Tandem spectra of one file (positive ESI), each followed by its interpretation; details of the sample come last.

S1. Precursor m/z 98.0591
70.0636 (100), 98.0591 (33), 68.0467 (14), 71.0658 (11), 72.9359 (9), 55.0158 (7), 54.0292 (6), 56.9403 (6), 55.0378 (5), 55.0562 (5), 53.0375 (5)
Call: C5H8NO+; most likely C5H7NO as [M+H]+. No structure assigned. A better scan would help confirm this. Observed at 1.2 min.
Assigned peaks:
- m/z 98.0591 precursor
- m/z 70.0636 C4H8N+ loss of CO
- m/z 53.0375 C4H5+ loss of CH3NO
Candidates, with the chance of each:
- 3,4-dihydro-2H-pyrrole-5-carbaldehyde, O=CC1=NCCC1 as [M+H]+: 0.11
- Proline, O=C(O)C1CCCN1 as [M+H-H2O]+: 0.06
- 5-methyl-6H-1,3-oxazine, CC1=CN=COC1 as [M+H]+: 0.03
- other: 0.80

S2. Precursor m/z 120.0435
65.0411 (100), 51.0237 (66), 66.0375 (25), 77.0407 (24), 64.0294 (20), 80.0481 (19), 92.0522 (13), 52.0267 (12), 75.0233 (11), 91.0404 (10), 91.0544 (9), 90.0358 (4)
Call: The ion is C7H6NO+. A better scan would help confirm this. Some main peaks are unassigned, so the spectrum may be mixed. Observed at 1.2 min.

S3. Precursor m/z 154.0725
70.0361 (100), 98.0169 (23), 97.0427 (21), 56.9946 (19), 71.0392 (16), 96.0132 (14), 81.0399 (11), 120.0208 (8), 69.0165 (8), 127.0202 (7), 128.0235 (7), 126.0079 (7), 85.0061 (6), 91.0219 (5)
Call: Tentative composition C5H8N5O+. A better scan would help confirm this. Some main peaks are unassigned, so the spectrum may be mixed. Observed at 1.3 min.

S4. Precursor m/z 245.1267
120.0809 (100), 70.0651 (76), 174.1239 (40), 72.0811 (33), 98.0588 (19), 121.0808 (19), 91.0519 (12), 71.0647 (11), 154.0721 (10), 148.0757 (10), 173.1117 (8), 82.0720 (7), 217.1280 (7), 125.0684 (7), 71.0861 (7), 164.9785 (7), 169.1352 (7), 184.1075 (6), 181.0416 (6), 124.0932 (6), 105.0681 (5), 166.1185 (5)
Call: C14H17N2O2+; most likely C14H16N2O2 as [M+H]+. No structure assigned. Observed at 1.3 min.
Assigned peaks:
- m/z 148.0757 C9H10NO+ loss of C5H7NO
- m/z 120.0809 C8H10N+
- m/z 105.0681 C8H9+
- m/z 98.0588 C5H8NO+
- m/z 72.0811 C4H10N+
- m/z 71.0861 C5H11+
- m/z 70.0651 C4H8N+
Candidates, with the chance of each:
- cyclo(L-Phe-D-Pro), O=C1NC(Cc2ccccc2)C(=O)N2CCCC12 as [M+H]+: 0.07
- Prolylyphenylalanine, O=C(O)C(Cc1ccccc1)NC(=O)C1CCCN1 as [M+H-H2O]+: 0.05
- other: 0.88

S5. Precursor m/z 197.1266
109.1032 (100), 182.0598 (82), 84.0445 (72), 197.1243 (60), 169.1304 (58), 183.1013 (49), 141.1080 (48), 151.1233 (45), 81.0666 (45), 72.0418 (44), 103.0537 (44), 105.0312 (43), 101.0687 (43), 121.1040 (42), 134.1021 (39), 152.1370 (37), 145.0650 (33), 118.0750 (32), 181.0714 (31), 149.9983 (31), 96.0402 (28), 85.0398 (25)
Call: By mass alone: 85.0398 C3H5N2O+, 84.0445 C4H6NO+. Observed at 1.3 min.

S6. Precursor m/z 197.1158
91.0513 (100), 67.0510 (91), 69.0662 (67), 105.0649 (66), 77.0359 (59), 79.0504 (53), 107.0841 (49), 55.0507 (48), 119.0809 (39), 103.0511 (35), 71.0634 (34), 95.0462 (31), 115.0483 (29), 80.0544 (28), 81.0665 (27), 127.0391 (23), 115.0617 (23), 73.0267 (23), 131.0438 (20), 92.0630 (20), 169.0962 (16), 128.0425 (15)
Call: Tentative composition C11H17O3+. Some main peaks are unassigned, so the spectrum may be mixed. Observed at 1.4 min.

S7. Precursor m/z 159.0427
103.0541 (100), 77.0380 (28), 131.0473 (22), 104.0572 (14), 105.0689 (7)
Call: C10H7O2+; most likely C10H6O2 as [M+H]+. No structure assigned. A better scan would help confirm this. Observed at 1.4 min.
Assigned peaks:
- m/z 131.0473 C9H7O+ loss of CO
- m/z 103.0541 C8H7+ loss of C2O2
- m/z 77.0380 C6H5+ loss of C4H2O2
Candidates, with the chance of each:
- 1,4-Naphthoquinone, O=C1C=CC(=O)c2ccccc21 as [M+H]+: 0.16
- 1,2-Naphthoquinone, O=C1C=Cc2ccccc2C1=O as [M+H]+: 0.08
- 4-oxo-4-phenylbut-2-enoic acid, O=C(O)C=CC(=O)c1ccccc1 as [M+H-H2O]+: 0.04
- other: 0.72

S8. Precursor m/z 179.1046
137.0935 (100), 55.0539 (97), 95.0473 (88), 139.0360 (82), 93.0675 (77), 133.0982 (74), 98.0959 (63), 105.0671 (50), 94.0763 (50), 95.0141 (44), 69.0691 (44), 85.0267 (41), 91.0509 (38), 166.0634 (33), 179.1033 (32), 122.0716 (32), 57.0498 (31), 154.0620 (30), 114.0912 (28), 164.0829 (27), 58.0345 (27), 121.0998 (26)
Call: The ion is C11H15O2+. A better scan would help confirm this. Some main peaks are unassigned, so the spectrum may be mixed. Observed at 1.4 min.

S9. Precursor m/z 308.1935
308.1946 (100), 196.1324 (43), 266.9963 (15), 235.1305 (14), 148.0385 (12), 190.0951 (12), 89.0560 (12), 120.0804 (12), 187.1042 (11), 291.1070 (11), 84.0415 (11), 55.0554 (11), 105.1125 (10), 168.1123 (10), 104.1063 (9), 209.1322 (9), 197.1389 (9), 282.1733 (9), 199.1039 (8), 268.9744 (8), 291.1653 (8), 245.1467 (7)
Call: Tentative composition C16H26N3O3+. A better scan would help confirm this. Observed at 1.4 min.

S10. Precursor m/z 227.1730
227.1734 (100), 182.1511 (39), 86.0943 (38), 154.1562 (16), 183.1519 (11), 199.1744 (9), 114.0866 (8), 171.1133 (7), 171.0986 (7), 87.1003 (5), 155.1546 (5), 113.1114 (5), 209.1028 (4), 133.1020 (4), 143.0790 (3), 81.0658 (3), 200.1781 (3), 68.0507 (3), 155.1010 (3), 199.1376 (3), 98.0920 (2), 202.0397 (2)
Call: The ion is C12H23N2O2+. A better scan would help confirm this. Observed at 1.5 min.

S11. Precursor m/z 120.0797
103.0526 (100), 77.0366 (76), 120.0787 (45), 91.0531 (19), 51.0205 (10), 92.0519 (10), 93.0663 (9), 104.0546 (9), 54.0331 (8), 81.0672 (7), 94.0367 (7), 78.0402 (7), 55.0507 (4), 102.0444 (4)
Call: The ion is C8H10N+. A better scan would help confirm this. Observed at 1.5 min.
Assigned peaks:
- m/z 103.0526 C8H7+ loss of NH3
- m/z 91.0531 C7H7+ loss of CH3N
- m/z 54.0331 C3H4N+ loss of C5H6

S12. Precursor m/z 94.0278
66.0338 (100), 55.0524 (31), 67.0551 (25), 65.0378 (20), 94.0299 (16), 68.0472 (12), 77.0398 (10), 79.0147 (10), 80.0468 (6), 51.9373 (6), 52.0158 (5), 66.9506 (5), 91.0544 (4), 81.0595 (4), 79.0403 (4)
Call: C5H4NO+; most likely C5H3NO as [M+H]+. No structure assigned. Observed at 1.6 min.
Assigned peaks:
- m/z 94.0299 precursor
- m/z 66.0338 C4H4N+ loss of CO
Candidates, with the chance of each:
- 5-aminopenta-2,4-diynal, NC#CC#CC=O as [M+H]+: 0.09
- Pyrrole-2-carboxylic acid, O=C(O)c1ccc[nH]1 as [M+H-H2O]+: 0.04
- N,N-diethynylformamide, C#CN(C#C)C=O as [M+H]+: 0.04
- O=c1c2cc[nH]c12 as [M+H]+ (in silico): 0.04
- other: 0.79

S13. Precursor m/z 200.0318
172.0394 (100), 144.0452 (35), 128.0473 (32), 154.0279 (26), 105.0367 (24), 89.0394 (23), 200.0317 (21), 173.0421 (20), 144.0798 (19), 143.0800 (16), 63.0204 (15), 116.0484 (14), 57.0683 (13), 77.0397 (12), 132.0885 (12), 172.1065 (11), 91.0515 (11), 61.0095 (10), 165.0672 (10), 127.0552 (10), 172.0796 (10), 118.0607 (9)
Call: The ion is C11H6NO3+. A better scan would help confirm this. Observed at 1.6 min.

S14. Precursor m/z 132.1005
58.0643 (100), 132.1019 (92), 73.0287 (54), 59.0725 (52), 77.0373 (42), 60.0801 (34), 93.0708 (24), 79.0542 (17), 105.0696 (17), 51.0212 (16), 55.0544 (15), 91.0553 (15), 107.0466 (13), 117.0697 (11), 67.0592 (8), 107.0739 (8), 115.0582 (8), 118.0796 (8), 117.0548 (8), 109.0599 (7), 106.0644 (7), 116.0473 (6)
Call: The ion is C6H14NO2+. A better scan would help confirm this. Observed at 1.6 min.
Assigned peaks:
- m/z 132.1019 precursor
- m/z 79.0542 C6H7+ loss of 2 H2O + NH3
- m/z 73.0287 C3H5O2+ loss of C3H9N
- m/z 60.0801 C3H10N+ loss of C3H4O2
- m/z 58.0643 C3H8N+ loss of C3H6O2
- m/z 55.0544 C4H7+ loss of C2H7NO2
- m/z 51.0212 C4H3+ loss of C2H11NO2
Candidates, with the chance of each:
- (2-hydroxy-3-oxopropyl)-trimethylazanium, C[N+](C)(C)CC(O)C=O as [M]+: 0.17
- Beta-alanine betaine, C[N+](C)(C)CCC(=O)[O-] as [M+H]+: 0.13
- other: 0.70

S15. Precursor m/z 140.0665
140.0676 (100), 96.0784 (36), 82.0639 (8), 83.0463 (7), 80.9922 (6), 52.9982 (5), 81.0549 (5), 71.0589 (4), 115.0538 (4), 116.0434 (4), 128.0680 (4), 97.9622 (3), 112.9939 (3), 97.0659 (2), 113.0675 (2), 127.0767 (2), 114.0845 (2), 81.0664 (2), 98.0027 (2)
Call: C5H11NNaO2+; most likely C5H11NO2 as [M+Na]+. No structure assigned. A better scan would help confirm this. Observed at 1.7 min.
Assigned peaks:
- m/z 140.0676 precursor
- m/z 96.0784 C4H11NNa+ loss of CO2
- m/z 83.0463 C3H8NaO+ loss of C2H3NO
- m/z 52.9982 CH2NaO+ loss of C4H9NO

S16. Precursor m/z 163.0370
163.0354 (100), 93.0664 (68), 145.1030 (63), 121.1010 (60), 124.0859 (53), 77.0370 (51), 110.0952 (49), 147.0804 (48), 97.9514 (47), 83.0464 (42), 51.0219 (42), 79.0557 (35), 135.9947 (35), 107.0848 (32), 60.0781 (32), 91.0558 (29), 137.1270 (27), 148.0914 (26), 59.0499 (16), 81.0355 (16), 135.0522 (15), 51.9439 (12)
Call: Losses from the precursor: C3H2O3 to 77.0370. By mass alone: 59.0499 C3H7O+. Observed at 1.7 min.

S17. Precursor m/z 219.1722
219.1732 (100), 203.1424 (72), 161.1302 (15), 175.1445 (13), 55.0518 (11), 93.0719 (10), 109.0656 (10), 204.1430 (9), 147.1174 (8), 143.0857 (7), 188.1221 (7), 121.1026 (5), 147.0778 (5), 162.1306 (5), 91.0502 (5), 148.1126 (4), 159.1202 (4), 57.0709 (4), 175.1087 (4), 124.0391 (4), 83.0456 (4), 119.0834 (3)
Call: Tentative composition C15H23O+. Observed at 1.8 min.
Assigned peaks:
- m/z 219.1732 precursor
- m/z 203.1424 C14H19O+ loss of CH4
- m/z 147.1174 C11H15+ loss of C4H8O
- m/z 109.0656 C7H9O+
- m/z 57.0709 C4H9+

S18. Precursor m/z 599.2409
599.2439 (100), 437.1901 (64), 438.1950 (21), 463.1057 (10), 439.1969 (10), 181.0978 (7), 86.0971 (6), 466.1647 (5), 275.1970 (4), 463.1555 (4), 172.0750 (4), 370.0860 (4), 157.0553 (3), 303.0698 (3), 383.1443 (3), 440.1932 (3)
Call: Losses from the precursor: C6H10O5 to 437.1901. By mass alone: 86.0971 C5H12N+. Observed at 1.8 min.

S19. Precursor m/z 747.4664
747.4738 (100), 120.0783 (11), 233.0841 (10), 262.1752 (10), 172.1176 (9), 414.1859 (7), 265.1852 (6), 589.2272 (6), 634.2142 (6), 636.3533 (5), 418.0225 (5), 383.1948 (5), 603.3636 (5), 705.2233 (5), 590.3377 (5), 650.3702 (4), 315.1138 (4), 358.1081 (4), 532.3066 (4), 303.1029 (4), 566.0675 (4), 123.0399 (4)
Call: Unassigned. Observed at 1.8 min.

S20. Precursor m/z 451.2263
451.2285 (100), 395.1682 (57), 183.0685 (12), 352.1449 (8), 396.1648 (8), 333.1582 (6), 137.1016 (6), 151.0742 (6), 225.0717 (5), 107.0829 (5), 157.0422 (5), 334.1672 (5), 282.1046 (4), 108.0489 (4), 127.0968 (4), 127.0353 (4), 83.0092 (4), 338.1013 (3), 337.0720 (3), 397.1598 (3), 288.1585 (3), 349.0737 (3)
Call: C22H36NaO8+; most likely C22H36O8 as [M+Na]+. No structure assigned. This ion alone may not settle the call. Observed at 1.8 min.
Assigned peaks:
- m/z 451.2285 precursor
- m/z 395.1682 C18H28NaO8+ loss of C4H8
- m/z 225.0717 C9H14NaO5+
- m/z 151.0742 C9H11O2+
- m/z 127.0353 C4H8NaO3+
- m/z 83.0092 C2H4NaO2+

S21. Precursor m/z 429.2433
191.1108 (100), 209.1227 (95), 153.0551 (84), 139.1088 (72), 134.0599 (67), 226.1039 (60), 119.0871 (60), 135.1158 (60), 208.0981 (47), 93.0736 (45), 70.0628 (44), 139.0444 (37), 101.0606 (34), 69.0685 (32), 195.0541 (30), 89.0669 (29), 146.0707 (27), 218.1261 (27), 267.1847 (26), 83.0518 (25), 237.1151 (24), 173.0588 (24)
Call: The ion is C22H37O8+. A better scan would help confirm this. Some main peaks are unassigned, so the spectrum may be mixed. Observed at 1.8 min.

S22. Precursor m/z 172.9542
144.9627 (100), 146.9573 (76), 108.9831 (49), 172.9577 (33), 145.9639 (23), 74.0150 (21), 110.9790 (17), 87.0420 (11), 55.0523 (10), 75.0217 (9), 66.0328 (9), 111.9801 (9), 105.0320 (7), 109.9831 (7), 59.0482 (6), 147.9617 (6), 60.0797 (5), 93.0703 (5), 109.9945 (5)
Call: Reads as inorganic or metal-containing ion. Observed at 1.9 min.

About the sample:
Sample origin: Antarctic bacteria
Instrument: Agilent QTOF
Medium: CGA
Treatment: untreated control
Study: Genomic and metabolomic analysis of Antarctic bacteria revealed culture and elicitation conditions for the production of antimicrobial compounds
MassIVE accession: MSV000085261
